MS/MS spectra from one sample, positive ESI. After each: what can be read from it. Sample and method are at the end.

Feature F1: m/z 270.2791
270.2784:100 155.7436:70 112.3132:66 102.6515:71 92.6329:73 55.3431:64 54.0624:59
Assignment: Ion formula probably C17H36NO+. A better scan would help confirm this. Much of the strong signal is not assigned to this ion. tR 314 s. Energy setting: 23.

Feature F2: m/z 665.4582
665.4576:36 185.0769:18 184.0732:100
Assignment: Ion formula probably C34H67NO9P+. The selected precursor is its M+1 isotope peak. (p = 0.87). tR 314 s. Energy setting: 23.

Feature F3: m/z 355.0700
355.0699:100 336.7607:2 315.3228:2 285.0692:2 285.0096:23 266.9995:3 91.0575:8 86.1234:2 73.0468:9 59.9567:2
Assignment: Likely siloxane background ion. (p = 0.95). tR 315 s. Energy setting: 23.

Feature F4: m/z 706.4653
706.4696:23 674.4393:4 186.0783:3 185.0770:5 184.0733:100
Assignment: C36H69NO10P+; most likely C36H68NO10P as [M+H]+. No structure assigned. Likely class: Glycerophospholipids. (p = 0.72). tR 315 s. Energy setting: 23.
Peak assignments: 184.0733 C5H15NO4P+; 706.4696 C36H69NO10P+ (precursor)

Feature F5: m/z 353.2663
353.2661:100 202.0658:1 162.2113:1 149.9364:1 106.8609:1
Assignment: Likely siloxane background ion. A better scan would help confirm this. (p = 0.93). tR 315 s. Energy setting: 23.

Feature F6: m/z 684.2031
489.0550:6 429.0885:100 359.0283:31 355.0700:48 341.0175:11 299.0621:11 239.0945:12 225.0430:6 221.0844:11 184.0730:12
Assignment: Likely siloxane background ion. (p = 0.95). tR 316 s. Energy setting: 23.

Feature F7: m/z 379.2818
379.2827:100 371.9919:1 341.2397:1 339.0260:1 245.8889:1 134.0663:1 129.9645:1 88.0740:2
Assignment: Ion formula C21H40NaO4+; adduct and structure open. This ion alone may not settle the call. tR 316 s. Energy setting: 23.

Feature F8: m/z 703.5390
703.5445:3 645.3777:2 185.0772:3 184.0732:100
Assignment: Tentatively the lipid SM 33:2;O3 (C38H75N2O7P, [M+H]+). (p = 0.60). tR 317 s. Energy setting: 23.
Peak assignments: 184.0732 C5H15NO4P+; 703.5445 C38H76N2O7P+ (precursor)

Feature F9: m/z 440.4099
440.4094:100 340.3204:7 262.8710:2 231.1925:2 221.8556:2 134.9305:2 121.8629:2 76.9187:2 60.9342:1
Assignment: Ion formula probably C27H54NO3+. A better scan would help confirm this. tR 318 s. Energy setting: 23.

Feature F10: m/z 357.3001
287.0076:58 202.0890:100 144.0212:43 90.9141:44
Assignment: Ion formula probably C21H41O4+. tR 318 s. Energy setting: 23.

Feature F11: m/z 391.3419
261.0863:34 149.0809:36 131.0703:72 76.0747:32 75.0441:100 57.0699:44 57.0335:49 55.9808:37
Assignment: Ion formula probably C22H47O5+. (p = 0.62) The spectrum may be mixed. tR 319 s. Energy setting: 23.
Peak assignments: 57.0335 C3H5O+; 57.0699 C4H9+; 75.0441 C3H7O2+; 131.0703 C6H11O3+; 149.0809 C6H13O4+
Ranked candidates for C22H46O5 [M+H]+: 1-(2-hydroxy-3-octoxypropoxy)-3-octoxypropan-2-ol, CCCCCCCCOCC(O)COCC(O)COCCCCCCCC (0.17); 1-[2-(2-heptoxyethoxy)ethoxy]-3-octoxypropan-2-ol, CCCCCCCCOCC(O)COCCOCCOCCCCCCC (0.06); 3-(1-butoxy-3-dodecoxypropan-2-yl)oxypropane-1,2-diol, CCCCCCCCCCCCOCC(COCCCC)OCC(O)CO (0.03); none of these (0.74)

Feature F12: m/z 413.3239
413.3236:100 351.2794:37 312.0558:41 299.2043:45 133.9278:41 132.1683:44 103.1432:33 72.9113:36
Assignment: Ion formula C22H46NaO5+; adduct and structure open. This ion alone may not settle the call. Much of the strong signal is not assigned to this ion. tR 319 s. Energy setting: 23.

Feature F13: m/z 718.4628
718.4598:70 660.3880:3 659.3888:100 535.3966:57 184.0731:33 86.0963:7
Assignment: Tentatively the lipid PC 27:0;O2 (C35H70NO10P, [M+Na]+). (p = 0.81). tR 319 s. Energy setting: 23.
Peak assignments: 86.0963 C5H12N+; 535.3966 C30H56NaO6+; 659.3888 C32H61NaO10P+; 718.4598 C35H70NNaO10P+ (precursor)

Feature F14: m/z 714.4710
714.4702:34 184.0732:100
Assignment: Tentatively the lipid PS O-32:4 (C38H68NO9P, [M+H]+). (p = 0.51). tR 319 s. Energy setting: 23.
Peak assignments: 184.0732 C5H15NO4P+; 714.4702 C38H69NO9P+ (precursor)

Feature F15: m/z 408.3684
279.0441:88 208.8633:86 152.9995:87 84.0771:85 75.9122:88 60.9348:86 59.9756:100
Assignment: Ion formula probably C22H50NO5+. This ion alone may not settle the call. Much of the strong signal is not assigned to this ion. tR 320 s. Energy setting: 23.

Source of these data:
Species: Homo sapiens
Instrument: Thermo Orbitrap Exploris 240
Material: cultured fibroblast cells
Treatment: mock infection
Strain: HFF-hTERT fibroblasts
Time: 24 hours post infection
Run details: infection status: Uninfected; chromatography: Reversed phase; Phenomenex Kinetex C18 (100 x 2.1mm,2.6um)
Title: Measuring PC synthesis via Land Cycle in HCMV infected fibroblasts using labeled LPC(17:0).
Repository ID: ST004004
